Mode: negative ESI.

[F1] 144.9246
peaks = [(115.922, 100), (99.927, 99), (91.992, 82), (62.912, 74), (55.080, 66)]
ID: Reads as inorganic or metal-containing ion. Estimated probability 0.65. The spectrum may be mixed. Retention 30.4 min. CE 53.

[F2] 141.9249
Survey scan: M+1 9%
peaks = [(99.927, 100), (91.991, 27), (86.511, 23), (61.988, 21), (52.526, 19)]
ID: Reads as inorganic or metal-containing ion. This scan alone may not settle the call. Estimated probability 0.78. Retention 30.5 min. CE 53.

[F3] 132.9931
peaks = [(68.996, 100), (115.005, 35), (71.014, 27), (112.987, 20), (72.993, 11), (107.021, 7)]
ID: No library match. No confident formula. Fragments with one fitting formula: 71.014 C3H3O2-. The spectrum may be mixed. Retention 30.5 min. CE 53.

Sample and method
Source: Mus musculus
Instrument: Thermo Q Exactive Orbitrap
Time: 4 h after injection
Material: duodenum intestinal content
Treatment: vehicle (saline)
Sample metadata: sample source: Intestinal content; treatment group: Vehicle; chromatography: HILIC; Merck SeQuant ZIC-HILIC (150 x 2.1 mm, 5 µm)
Title: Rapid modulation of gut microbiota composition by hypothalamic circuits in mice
